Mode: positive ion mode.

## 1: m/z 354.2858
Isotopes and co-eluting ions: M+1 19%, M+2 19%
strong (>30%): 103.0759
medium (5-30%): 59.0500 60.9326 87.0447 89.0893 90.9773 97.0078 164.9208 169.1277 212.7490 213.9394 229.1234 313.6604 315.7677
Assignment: [M+NH4]+ of C17H36O6; best candidate, uncertain: CCCCOCCOCCOCOCCOCCOCCCC. This scan alone may not settle the call. Confidence 0.56. tR 34.4 min. Collision energy 27.5.
Peak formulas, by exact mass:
59.0500: C3H7O+
87.0447: C4H7O2+
103.0759: C5H11O2+
Candidates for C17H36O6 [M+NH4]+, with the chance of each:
56% CCCCOCCOCCOCOCCOCCOCCCC
44% other

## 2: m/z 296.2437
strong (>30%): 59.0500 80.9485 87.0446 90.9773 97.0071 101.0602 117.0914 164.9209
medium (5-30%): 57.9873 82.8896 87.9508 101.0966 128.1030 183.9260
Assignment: Best ion formula, uncertain: C14H34NO5+. This spectrum alone may not be enough to confirm it. Confidence 0.82. The spectrum may be mixed. tR 34.4 min. Collision energy 27.5.
Peak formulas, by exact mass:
59.0500: C3H7O+
87.0446: C4H7O2+
101.0602: C5H9O2+
101.0966: C6H13O+
117.0914: C6H13O2+
Candidates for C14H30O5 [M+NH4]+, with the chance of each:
35% 1-[2-[2-[2-(2-ethoxyethoxy)ethoxy]ethoxy]ethoxy]butane, CCCCOCCOCCOCCOCCOCC
65% other

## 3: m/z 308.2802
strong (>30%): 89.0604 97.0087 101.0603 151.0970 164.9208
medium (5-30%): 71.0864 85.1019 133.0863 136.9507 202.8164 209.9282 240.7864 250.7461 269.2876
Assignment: Ion C16H38NO4+, likely [M+NH4]+ of C16H34O4; structure open. Class: Organooxygen compounds. Confidence 0.83. The spectrum may be mixed. tR 34.4 min. Collision energy 27.5.
Peak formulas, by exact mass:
71.0864: C5H11+
85.1019: C6H13+
101.0603: C5H9O2+
151.0970: C6H15O4+
Candidates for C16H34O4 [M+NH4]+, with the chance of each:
21% 2-[2-(2-decoxyethoxy)ethoxy]ethanol, CCCCCCCCCCOCCOCCOCCO
16% 2-[2-(2-decan-2-yloxyethoxy)ethoxy]ethanol, CCCCCCCCC(C)OCCOCCOCCO
3% 2-[2-[2-(3-methylnonoxy)ethoxy]ethoxy]ethanol, CCCCCCC(C)CCOCCOCCOCCO
3% 2-[2-(2-decan-3-yloxyethoxy)ethoxy]ethanol, CCCCCCCC(CC)OCCOCCOCCO
57% other

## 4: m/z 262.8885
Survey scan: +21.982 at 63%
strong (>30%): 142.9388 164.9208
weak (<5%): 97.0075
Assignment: Likely inorganic or metal-containing ion. Confidence 0.80. tR 34.4 min. Collision energy 27.5.

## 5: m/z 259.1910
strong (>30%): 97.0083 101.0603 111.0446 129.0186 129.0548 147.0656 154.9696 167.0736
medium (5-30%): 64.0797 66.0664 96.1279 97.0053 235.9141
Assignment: Ion C14H27O4+, likely [M+H]+ of C14H26O4; structure open. The spectrum may be mixed. tR 34.4 min. Collision energy 27.5.

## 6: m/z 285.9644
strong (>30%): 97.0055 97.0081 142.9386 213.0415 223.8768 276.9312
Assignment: Likely inorganic or metal-containing ion. This scan alone may not settle the call. Confidence 0.78. The spectrum may be mixed. tR 34.4 min. Collision energy 27.5.

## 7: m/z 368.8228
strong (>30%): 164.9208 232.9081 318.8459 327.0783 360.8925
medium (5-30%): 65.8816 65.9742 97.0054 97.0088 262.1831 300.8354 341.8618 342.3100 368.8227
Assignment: Likely inorganic or metal-containing ion. Confidence 0.80. The spectrum may be mixed. tR 34.4 min. Collision energy 27.5.

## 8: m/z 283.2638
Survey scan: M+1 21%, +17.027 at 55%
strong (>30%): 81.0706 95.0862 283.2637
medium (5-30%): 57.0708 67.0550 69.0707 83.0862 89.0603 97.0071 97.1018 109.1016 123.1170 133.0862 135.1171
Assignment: Ion C18H35O2+, likely [M+H]+ of C18H34O2; structure open. Confidence 0.78. tR 34.4 min. Collision energy 27.5.
Peak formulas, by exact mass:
57.0708: C4H9+
67.0550: C5H7+
69.0707: C5H9+
81.0706: C6H9+
83.0862: C6H11+
95.0862: C7H11+
97.1018: C7H13+
109.1016: C8H13+
123.1170: C9H15+
135.1171: C10H15+
283.2637: precursor

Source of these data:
Organism or sample type: Homo sapiens
Mass spectrometer: Thermo Q Exactive Orbitrap
Time: day 6
Method: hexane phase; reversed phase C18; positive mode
Extract: hexane phase
Strain: TERT-hWA
Material: Adipocyte spheroids
Treatment: adipogenic differentiation cocktail
Data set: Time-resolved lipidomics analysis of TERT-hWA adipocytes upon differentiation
